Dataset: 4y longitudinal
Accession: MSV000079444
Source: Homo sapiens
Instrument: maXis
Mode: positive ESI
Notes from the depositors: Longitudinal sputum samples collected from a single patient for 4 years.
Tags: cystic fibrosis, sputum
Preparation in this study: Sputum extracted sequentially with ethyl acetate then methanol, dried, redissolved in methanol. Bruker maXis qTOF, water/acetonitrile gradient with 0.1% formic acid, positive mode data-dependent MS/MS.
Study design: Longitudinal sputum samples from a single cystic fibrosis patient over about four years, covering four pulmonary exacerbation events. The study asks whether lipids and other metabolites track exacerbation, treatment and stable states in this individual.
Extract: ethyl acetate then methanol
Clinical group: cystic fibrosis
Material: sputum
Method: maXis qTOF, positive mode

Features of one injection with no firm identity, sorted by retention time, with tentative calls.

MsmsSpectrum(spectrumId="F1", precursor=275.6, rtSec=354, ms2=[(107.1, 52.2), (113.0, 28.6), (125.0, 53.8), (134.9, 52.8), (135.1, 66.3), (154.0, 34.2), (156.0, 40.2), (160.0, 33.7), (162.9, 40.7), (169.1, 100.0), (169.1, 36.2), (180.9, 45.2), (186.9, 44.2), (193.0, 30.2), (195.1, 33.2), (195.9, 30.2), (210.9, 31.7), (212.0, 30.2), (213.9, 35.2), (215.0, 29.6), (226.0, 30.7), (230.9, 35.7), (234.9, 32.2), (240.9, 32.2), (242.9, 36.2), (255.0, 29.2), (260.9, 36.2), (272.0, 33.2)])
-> Likely inorganic or metal-containing ion. (p = 0.65)

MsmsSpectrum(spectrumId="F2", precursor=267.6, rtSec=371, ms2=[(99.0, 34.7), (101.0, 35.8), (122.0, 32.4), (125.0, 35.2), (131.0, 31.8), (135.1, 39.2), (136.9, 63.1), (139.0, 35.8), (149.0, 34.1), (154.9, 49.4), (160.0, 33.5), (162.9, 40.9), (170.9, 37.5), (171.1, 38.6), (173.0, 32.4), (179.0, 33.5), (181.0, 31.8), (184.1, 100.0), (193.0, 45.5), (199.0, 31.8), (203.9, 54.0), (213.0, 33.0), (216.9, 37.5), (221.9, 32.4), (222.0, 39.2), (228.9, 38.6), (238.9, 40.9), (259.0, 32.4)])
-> Likely inorganic or metal-containing ion. (p = 0.65)

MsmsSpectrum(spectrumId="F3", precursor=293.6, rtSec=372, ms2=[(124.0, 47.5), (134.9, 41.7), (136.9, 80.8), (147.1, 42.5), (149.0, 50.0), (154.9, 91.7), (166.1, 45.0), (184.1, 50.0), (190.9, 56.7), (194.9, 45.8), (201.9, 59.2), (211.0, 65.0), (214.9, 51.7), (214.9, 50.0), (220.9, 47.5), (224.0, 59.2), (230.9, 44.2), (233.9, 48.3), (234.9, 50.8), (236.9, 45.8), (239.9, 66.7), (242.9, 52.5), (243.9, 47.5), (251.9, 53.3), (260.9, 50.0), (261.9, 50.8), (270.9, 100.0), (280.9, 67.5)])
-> Likely inorganic or metal-containing ion. (p = 0.65)

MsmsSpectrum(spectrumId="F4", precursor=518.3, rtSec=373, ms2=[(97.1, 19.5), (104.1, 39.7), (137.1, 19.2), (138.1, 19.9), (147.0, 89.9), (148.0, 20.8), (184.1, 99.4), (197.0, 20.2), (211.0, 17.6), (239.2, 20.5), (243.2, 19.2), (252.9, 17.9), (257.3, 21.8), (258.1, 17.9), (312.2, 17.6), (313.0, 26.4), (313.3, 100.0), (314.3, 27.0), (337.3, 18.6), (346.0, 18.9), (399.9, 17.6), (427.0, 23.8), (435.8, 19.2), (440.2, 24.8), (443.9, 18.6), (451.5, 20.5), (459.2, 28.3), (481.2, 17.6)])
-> The ion is C24H50NNaO7P+. A better scan would help confirm this.

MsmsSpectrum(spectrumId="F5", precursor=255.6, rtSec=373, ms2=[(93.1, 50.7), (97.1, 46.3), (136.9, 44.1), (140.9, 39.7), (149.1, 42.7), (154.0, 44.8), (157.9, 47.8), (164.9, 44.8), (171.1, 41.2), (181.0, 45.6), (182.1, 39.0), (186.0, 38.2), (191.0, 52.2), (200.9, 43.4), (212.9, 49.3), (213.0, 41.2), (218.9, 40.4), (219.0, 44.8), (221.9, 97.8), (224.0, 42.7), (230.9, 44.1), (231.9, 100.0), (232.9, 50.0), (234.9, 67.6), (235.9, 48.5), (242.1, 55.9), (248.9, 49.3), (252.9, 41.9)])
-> Likely inorganic or metal-containing ion. (p = 0.65)

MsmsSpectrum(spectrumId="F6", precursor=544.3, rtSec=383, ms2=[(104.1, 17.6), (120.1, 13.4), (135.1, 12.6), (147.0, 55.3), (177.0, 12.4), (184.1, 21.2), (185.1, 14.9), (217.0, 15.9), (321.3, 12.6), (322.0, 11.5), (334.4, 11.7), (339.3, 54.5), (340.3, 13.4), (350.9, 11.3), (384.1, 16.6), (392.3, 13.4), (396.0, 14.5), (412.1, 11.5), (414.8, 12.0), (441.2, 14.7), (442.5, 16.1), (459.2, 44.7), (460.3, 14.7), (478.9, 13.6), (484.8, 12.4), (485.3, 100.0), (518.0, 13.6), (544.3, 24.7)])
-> Likely the lipid LPC 20:4 (C28H50NO7P, [M+H]+).

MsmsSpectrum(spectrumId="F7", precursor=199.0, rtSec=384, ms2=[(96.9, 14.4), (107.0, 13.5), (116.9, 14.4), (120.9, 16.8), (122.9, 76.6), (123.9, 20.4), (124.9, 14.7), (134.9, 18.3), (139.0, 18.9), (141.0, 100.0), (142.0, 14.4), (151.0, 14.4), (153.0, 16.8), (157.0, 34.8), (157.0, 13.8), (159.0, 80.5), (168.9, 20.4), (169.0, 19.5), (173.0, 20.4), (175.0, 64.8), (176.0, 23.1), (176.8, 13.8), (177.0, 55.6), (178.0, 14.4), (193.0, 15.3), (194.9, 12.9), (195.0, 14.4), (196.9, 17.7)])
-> Likely inorganic or metal-containing ion. (p = 0.65)

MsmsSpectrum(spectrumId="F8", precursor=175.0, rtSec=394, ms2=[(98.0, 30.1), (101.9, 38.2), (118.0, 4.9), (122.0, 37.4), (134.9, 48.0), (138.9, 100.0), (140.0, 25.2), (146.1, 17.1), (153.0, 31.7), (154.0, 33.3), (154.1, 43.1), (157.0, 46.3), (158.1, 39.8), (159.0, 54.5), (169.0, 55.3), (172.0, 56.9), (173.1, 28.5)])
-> Likely inorganic or metal-containing ion. (p = 0.65)
